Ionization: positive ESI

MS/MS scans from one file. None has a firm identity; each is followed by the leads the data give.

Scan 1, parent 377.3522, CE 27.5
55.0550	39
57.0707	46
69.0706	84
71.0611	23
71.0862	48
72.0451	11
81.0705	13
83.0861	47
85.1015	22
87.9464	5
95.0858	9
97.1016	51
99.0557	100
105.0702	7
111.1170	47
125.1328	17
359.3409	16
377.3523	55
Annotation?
Tentative composition C24H45N2O+.
Peaks:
377.3523 C24H45N2O+ precursor
125.1328 C9H17+
111.1170 C8H15+
105.0702 C8H9+
99.0557 C4H7N2O+
97.1016 C7H13+
95.0858 C7H11+
85.1015 C6H13+
83.0861 C6H11+
81.0705 C6H9+
72.0451 C3H6NO+
71.0862 C5H11+
71.0611 C3H7N2+
69.0706 C5H9+
57.0707 C4H9+
55.0550 C4H7+

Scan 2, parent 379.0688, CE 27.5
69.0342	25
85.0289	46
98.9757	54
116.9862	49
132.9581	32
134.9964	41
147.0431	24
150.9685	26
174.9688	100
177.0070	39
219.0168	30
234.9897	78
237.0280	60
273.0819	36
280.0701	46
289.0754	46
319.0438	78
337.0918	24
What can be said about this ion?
Fragments with one fitting formula: 85.0289 C4H5O2+.

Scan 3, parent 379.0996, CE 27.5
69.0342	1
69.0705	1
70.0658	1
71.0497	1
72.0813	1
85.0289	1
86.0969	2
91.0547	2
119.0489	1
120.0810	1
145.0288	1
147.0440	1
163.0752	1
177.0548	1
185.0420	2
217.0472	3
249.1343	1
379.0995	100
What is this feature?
Mass differences fit C6H10O5 to 217.0472. Fragments with one fitting formula: 120.0810 C8H10N+, 91.0547 C7H7+, 86.0969 C5H12N+, 85.0289 C4H5O2+, 72.0813 C4H10N+, 71.0497 C4H7O+.
